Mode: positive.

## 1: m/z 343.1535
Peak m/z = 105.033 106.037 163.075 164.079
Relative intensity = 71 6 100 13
assignment = [C7H5O+] - [C10H11O2+ loss of C10H12O3] -
-> Tentatively Di(propylene glycol) dibenzoate, CC(COCC(C)OC(=O)c1ccccc1)OC(=O)c1ccccc1 (C20H22O5, [M+H]+). Likely class: Benzene and substituted derivatives. Retention time: 314 s.
Ranked candidates for C20H22O5 [M+H]+: Di(propylene glycol) dibenzoate, CC(COCC(C)OC(=O)c1ccccc1)OC(=O)c1ccccc1, p=61%; 2-(2-benzoyloxypropoxy)propyl benzoate, CC(COC(=O)c1ccccc1)OCC(C)OC(=O)c1ccccc1, p=11%; 3-(3-benzoyloxypropoxy)propyl benzoate, O=C(OCCCOCCCOC(=O)c1ccccc1)c1ccccc1, p=10%; 2-(1-benzoyloxypropan-2-yloxy)propyl benzoate, CC(COC(=O)c1ccccc1)OC(C)COC(=O)c1ccccc1, p=9%; something else, p=9%

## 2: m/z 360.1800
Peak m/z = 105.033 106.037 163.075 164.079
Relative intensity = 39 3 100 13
assignment = [C7H5O+] - [C10H11O2+ loss of C10H15NO3] -
-> Tentatively Di(propylene glycol) dibenzoate, CC(COCC(C)OC(=O)c1ccccc1)OC(=O)c1ccccc1 (C20H22O5, [M+NH4]+). Likely class: Benzene and substituted derivatives. Retention time: 315 s.
Ranked candidates for C20H22O5 [M+NH4]+: Di(propylene glycol) dibenzoate, CC(COCC(C)OC(=O)c1ccccc1)OC(=O)c1ccccc1, p=63%; 2-(2-benzoyloxypropoxy)propyl benzoate, CC(COC(=O)c1ccccc1)OCC(C)OC(=O)c1ccccc1, p=14%; 2-(1-benzoyloxypropan-2-yloxy)propyl benzoate, CC(COC(=O)c1ccccc1)OC(C)COC(=O)c1ccccc1, p=6%; 3-(3-benzoyloxypropoxy)propyl benzoate, O=C(OCCCOCCCOC(=O)c1ccccc1)c1ccccc1, p=4%; something else, p=13%

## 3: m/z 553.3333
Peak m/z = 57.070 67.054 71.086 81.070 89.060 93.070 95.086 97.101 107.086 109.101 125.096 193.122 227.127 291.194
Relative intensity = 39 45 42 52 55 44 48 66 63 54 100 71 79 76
assignment = [C4H9+] [C5H7+] [C5H11+] [C6H9+] [C4H9O2+] [C7H9+] [C7H11+] [C7H13+] [C8H11+] [C8H13+] - [C12H17O2+] - -
-> Tentative composition C28H50NaO9+. Retention time: 316 s.

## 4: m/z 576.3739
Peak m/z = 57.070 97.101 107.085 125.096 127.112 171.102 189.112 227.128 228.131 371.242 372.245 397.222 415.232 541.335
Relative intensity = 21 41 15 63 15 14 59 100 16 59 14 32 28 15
assignment = [C4H9+] [C7H13+] [C8H11+] - [C8H15O+] [C9H15O3+] [C9H17O4+] [C12H19O4+] - [C20H35O6+] - - [C21H35O8+ loss of C8H19NO2] [C29H49O9+ loss of H2O + NH3]
-> Tentative composition C29H54NO10+. Retention time: 316 s.

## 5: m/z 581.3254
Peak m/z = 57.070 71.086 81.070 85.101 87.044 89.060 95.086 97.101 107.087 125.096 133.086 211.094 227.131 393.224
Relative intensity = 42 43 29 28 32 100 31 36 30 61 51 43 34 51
assignment = [C4H9+] [C5H11+] [C6H9+] [C6H13+] [C4H7O2+] [C4H9O2+] [C7H11+] [C7H13+] [C8H11+] - [C6H13O3+] [C9H16NaO4+] - -
-> Tentative composition C29H50NaO10+. Retention time: 317 s.

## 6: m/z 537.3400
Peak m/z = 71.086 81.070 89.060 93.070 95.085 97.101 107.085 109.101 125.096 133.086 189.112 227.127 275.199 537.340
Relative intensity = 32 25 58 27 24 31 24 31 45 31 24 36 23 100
assignment = [C5H11+] [C6H9+] - [C7H9+] [C7H11+] [C7H13+] [C8H11+] [C8H13+] - - [C9H17O4+] - - [precursor]
-> Tentative composition C28H50NaO8+. Retention time: 317 s.

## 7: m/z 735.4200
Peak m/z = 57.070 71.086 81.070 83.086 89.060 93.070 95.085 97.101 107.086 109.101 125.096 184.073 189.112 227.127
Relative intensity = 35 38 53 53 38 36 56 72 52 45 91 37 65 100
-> Low-mass fragments fit 109.101 C8H13+, 107.086 C8H11+, 97.101 C7H13+, 93.070 C7H9+, 89.060 C4H9O2+, 83.086 C6H11+, 81.070 C6H9+, 71.086 C5H11+, 57.070 C4H9+. Retention time: 318 s.

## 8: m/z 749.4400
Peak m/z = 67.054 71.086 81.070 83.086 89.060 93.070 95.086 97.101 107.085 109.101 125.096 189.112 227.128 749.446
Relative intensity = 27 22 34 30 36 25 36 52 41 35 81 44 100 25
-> Low-mass fragments fit 109.101 C8H13+, 107.085 C8H11+, 97.101 C7H13+, 95.086 C7H11+, 93.070 C7H9+, 89.060 C4H9O2+, 83.086 C6H11+, 81.070 C6H9+, 71.086 C5H11+, 67.054 C5H7+. Retention time: 318 s.

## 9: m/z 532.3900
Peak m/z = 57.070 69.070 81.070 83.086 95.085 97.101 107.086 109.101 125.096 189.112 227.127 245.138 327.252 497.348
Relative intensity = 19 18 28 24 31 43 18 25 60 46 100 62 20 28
assignment = [C4H9+] [C5H9+] [C6H9+] [C6H11+] [C7H11+] [C7H13+] [C8H11+] [C8H13+] - [C9H17O4+] [C12H19O4+] [C12H21O5+] [C19H35O4+] [C28H49O7+ loss of H2O + NH3]
-> Tentative composition C28H54NO8+. Retention time: 319 s.

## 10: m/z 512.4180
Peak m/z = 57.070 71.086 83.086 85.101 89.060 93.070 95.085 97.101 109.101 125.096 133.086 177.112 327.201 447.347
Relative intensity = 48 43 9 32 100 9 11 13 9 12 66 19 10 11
assignment = [C4H9+] [C5H11+] [C6H11+] [C6H13+] [C4H9O2+] [C7H9+] [C7H11+] [C7H13+] [C8H13+] - [C6H13O3+] [C8H17O4+] [C14H31O8+ loss of C12H27N] -
-> Tentatively Dodecylheptaglycol, CCCCCCCCCCCCOCCOCCOCCOCCOCCOCCOCCO or a related isomer (C26H54O8, [M+NH4]+). Likely class: Organooxygen compounds. Retention time: 319 s.
Ranked candidates for C26H54O8 [M+NH4]+: Dodecylheptaglycol, CCCCCCCCCCCCOCCOCCOCCOCCOCCOCCOCCO, p=51%; something else, p=49%

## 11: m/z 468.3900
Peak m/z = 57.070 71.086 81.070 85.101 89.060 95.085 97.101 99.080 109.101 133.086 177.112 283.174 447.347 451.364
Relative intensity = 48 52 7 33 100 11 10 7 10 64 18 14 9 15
assignment = [C4H9+] [C5H11+] [C6H9+] [C6H13+] - [C7H11+] [C7H13+] [C6H11O+] [C8H13+] - - [C12H27O7+ loss of C12H27N] - [C24H51O7+ loss of NH3]
-> Tentatively Hexaethylene glycol monododecyl ether, CCCCCCCCCCCCOCCOCCOCCOCCOCCOCCO or a related isomer (C24H50O7, [M+NH4]+). Likely class: Organooxygen compounds. Retention time: 320 s.
Ranked candidates for C24H50O7 [M+NH4]+: Hexaethylene glycol monododecyl ether, CCCCCCCCCCCCOCCOCCOCCOCCOCCOCCO, p=54%; something else, p=46%

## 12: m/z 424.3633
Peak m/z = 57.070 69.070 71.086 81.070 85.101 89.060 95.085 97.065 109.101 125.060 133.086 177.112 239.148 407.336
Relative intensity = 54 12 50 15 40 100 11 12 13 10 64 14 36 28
assignment = [C4H9+] [C5H9+] [C5H11+] [C6H9+] [C6H13+] - [C7H11+] [C6H9O+] [C8H13+] [C7H9O2+] - - [C10H23O6+ loss of C12H27N] [C22H47O6+ loss of NH3]
-> Tentatively Laureth-5, CCCCCCCCCCCCOCCOCCOCCOCCOCCO or a related isomer (C22H46O6, [M+NH4]+). Likely class: Organooxygen compounds. Retention time: 320 s.
Ranked candidates for C22H46O6 [M+NH4]+: Laureth-5, CCCCCCCCCCCCOCCOCCOCCOCCOCCO, p=53%; something else, p=47%

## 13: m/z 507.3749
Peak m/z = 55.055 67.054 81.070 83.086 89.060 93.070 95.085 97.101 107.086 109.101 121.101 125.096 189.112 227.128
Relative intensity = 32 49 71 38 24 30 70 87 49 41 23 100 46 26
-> Low-mass fragments fit 121.101 C9H13+, 109.101 C8H13+, 107.086 C8H11+, 97.101 C7H13+, 95.085 C7H11+, 93.070 C7H9+, 89.060 C4H9O2+, 83.086 C6H11+, 81.070 C6H9+, 67.054 C5H7+, 55.055 C4H7+. Retention time: 320 s.

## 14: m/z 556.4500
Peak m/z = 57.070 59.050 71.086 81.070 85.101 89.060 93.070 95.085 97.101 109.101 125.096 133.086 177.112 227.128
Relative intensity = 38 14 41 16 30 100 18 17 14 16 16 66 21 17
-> Low-mass fragments fit 109.101 C8H13+, 97.101 C7H13+, 93.070 C7H9+, 89.060 C4H9O2+, 85.101 C6H13+, 81.070 C6H9+, 71.086 C5H11+, 59.050 C3H7O+, 57.070 C4H9+. Retention time: 320 s.

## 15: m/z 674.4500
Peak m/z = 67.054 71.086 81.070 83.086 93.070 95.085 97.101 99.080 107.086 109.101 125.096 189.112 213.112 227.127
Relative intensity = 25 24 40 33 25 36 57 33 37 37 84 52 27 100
assignment = [C5H7+] [C5H11+] [C6H9+] [C6H11+] [C7H9+] [C7H11+] [C7H13+] [C6H11O+] [C8H11+] [C8H13+] - [C9H17O4+] [C11H17O4+] [C12H19O4+]
-> Tentative composition C35H64NO11+. Retention time: 320 s.

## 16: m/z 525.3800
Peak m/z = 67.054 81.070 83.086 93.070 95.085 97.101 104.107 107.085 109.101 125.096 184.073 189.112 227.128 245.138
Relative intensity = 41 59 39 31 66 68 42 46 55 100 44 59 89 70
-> Low-mass fragments fit 109.101 C8H13+, 107.085 C8H11+, 104.107 C5H14NO+, 97.101 C7H13+, 83.086 C6H11+, 81.070 C6H9+, 67.054 C5H7+. Retention time: 321 s.

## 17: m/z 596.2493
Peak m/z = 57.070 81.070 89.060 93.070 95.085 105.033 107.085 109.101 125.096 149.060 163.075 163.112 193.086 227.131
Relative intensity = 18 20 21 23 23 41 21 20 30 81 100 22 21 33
assignment = [C4H9+] [C6H9+] [C4H9O2+] [C7H9+] [C7H11+] [C7H5O+] [C8H11+] [C8H13+] - [C9H9O2+] [C10H11O2+] [C11H15O+] [C11H13O3+] -
-> Tentative composition C32H38NO10+. A better scan would help confirm this. Retention time: 321 s.

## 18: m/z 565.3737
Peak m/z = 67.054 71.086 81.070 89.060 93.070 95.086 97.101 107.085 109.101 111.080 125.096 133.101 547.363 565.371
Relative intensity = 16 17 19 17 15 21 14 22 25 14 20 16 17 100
assignment = [C5H7+] [C5H11+] [C6H9+] - [C7H9+] [C7H11+] [C7H13+] [C8H11+] [C8H13+] [C7H11O+] - [C10H13+] [C30H52NaO7+ loss of H2O] [precursor]
-> Tentative composition C30H54NaO8+. This ion alone may not settle the call. Retention time: 322 s.

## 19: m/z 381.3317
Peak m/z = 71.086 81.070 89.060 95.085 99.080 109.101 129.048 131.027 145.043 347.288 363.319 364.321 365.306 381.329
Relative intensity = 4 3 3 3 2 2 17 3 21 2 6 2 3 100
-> Losses from the precursor: H2O to 363.319. Low-mass fragments fit 109.101 C8H13+, 95.085 C7H11+, 89.060 C4H9O2+, 81.070 C6H9+, 71.086 C5H11+. Retention time: 323 s.

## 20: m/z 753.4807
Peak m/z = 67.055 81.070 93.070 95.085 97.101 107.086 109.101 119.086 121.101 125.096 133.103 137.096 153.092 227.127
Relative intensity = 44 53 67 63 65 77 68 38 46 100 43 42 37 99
assignment = [C5H7+] [C6H9+] [C7H9+] [C7H11+] [C7H13+] [C8H11+] [C8H13+] [C9H11+] [C9H13+] - - [C9H13O+] [C9H13O2+] [C12H19O4+]
-> Tentative composition C41H69O12+. Retention time: 323 s.

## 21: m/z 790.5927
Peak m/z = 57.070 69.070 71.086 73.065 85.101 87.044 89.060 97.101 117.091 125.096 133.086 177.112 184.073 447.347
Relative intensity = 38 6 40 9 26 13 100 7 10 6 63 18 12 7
assignment = [C4H9+] [C5H9+] [C5H11+] [C4H9O+] [C6H13+] [C4H7O2+] [C4H9O2+] [C7H13+] [C6H13O2+] - [C6H13O3+] [C8H17O4+] - -
-> Likely formula C39H80O14 ([M+NH4]+, ion C39H84NO14+). Likely class: Organooxygen compounds. Retention time: 324 s.
Ranked candidates for C39H80O14 [M+NH4]+: CCCCCCCCCCCCCOCCOCCOCCOCCOCCOCCOCCOCCOCCOCCOCCOCCOCCO, p=26%; CC(C)CCCCCCCCCCOCCOCCOCCOCCOCCOCCOCCOCCOCCOCCOCCOCCOCCO, p=5%; something else, p=69%

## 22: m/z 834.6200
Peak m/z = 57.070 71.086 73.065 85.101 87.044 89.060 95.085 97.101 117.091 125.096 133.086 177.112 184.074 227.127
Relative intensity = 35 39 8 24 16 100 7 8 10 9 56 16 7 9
assignment = [C4H9+] [C5H11+] [C4H9O+] [C6H13+] [C4H7O2+] [C4H9O2+] [C7H11+] [C7H13+] [C6H13O2+] - [C6H13O3+] [C8H17O4+] - [C12H19O4+]
-> Likely formula C41H84O15 ([M+NH4]+, ion C41H88NO15+). Likely class: Organooxygen compounds. Retention time: 324 s.
Ranked candidates for C41H84O15 [M+NH4]+: CCCCCCCCCCCCCOCCOCCOCCOCCOCCOCCOCCOCCOCCOCCOCCOCCOCCOCCO, p=28%; CC(C)CCCCCCCCCCOCCOCCOCCOCCOCCOCCOCCOCCOCCOCCOCCOCCOCCOCCO, p=6%; something else, p=66%

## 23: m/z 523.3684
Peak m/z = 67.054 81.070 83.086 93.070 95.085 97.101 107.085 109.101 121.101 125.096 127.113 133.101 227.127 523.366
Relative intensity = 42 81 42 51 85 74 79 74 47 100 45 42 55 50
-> Low-mass fragments fit 127.113 C8H15O+, 121.101 C9H13+, 109.101 C8H13+, 107.085 C8H11+, 97.101 C7H13+, 83.086 C6H11+, 81.070 C6H9+, 67.054 C5H7+. Retention time: 324 s.

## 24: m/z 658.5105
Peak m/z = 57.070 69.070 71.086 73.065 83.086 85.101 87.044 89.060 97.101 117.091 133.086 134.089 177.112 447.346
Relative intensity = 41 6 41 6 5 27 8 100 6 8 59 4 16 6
assignment = [C4H9+] [C5H9+] [C5H11+] [C4H9O+] [C6H11+] [C6H13+] [C4H7O2+] [C4H9O2+] [C7H13+] [C6H13O2+] [C6H13O3+] - [C8H17O4+] -
-> Tentatively C13-Alcohol-10-ethoxylate, CCCCCCCCCCCCCOCCOCCOCCOCCOCCOCCOCCOCCOCCOCCO or a related isomer (C33H68O11, [M+NH4]+). Likely class: Organooxygen compounds. Retention time: 324 s.
Ranked candidates for C33H68O11 [M+NH4]+: C13-Alcohol-10-ethoxylate, CCCCCCCCCCCCCOCCOCCOCCOCCOCCOCCOCCOCCOCCOCCO, p=38%; CC(C)CCCCCCCCCCOCCOCCOCCOCCOCCOCCOCCOCCOCCOCCO, p=4%; something else, p=58%

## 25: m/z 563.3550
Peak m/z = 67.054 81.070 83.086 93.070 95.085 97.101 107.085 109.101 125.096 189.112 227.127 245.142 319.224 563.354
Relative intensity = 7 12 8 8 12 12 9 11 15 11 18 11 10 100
assignment = [C5H7+] [C6H9+] [C6H11+] [C7H9+] [C7H11+] [C7H13+] [C8H11+] [C8H13+] - [C9H17O4+] - - [C18H32NaO3+] [precursor]
-> Likely formula C30H52O8 ([M+Na]+, ion C30H52NaO8+). This ion alone may not settle the call. Retention time: 325 s.

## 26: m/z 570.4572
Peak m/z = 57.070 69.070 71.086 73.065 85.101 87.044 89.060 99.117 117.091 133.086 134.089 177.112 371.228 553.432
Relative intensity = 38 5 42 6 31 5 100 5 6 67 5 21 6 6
assignment = [C4H9+] [C5H9+] [C5H11+] [C4H9O+] [C6H13+] [C4H7O2+] [C4H9O2+] [C7H15+] [C6H13O2+] [C6H13O3+] - [C8H17O4+] [C16H35O9+ loss of C13H29N] [C29H61O9+ loss of NH3]
-> Tentatively CCCCCCCCCCCCCOCCOCCOCCOCCOCCOCCOCCOCCO or a related isomer (C29H60O9, [M+NH4]+). Likely class: Organooxygen compounds. Retention time: 325 s.
Ranked candidates for C29H60O9 [M+NH4]+: CCCCCCCCCCCCCOCCOCCOCCOCCOCCOCCOCCOCCO, p=41%; CC(C)CCCCCCCCCCOCCOCCOCCOCCOCCOCCOCCOCCO, p=10%; something else, p=49%

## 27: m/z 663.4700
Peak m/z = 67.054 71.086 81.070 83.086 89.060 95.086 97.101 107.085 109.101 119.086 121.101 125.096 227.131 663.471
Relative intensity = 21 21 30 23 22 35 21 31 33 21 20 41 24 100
assignment = [C5H7+] [C5H11+] [C6H9+] [C6H11+] [C4H9O2+] [C7H11+] [C7H13+] [C8H11+] [C8H13+] [C9H11+] [C9H13+] - - [precursor]
-> Tentative composition C33H68NaO11+. This ion alone may not settle the call. Retention time: 325 s.

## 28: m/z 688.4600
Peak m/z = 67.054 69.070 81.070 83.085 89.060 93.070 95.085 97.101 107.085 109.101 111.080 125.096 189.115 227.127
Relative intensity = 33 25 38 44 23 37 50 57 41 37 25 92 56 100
assignment = [C5H7+] [C5H9+] [C6H9+] [C6H11+] [C4H9O2+] [C7H9+] [C7H11+] [C7H13+] [C8H11+] [C8H13+] [C7H11O+] - - [C12H19O4+]
-> Tentative composition C36H66NO11+. This ion alone may not settle the call. Retention time: 326 s.

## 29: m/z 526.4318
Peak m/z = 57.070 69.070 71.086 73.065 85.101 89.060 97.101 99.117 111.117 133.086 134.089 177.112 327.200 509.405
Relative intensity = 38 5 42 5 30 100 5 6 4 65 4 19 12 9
assignment = [C4H9+] [C5H9+] [C5H11+] [C4H9O+] [C6H13+] - [C7H13+] [C7H15+] [C8H15+] - - - [C14H31O8+ loss of C13H29N] [C27H57O8+ loss of NH3]
-> Tentatively CCCCCCCCCCCCCOCCOCCOCCOCCOCCOCCOCCO or a related isomer (C27H56O8, [M+NH4]+). Likely class: Organooxygen compounds. Retention time: 326 s.
Ranked candidates for C27H56O8 [M+NH4]+: CCCCCCCCCCCCCOCCOCCOCCOCCOCCOCCOCCO, p=68%; CC(C)CCCCCCCCCCOCCOCCOCCOCCOCCOCCOCCO, p=4%; something else, p=28%

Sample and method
Organism or sample type: Homo sapiens
Acquired on: Q Exactive
Preparation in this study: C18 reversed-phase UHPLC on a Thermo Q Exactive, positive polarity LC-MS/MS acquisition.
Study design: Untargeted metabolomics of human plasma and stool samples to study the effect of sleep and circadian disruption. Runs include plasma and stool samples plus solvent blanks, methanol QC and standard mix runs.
Material: feces
Method: C18 RP-UHPLC, positive mode, Q Exactive
Project: ONR HumanStudy
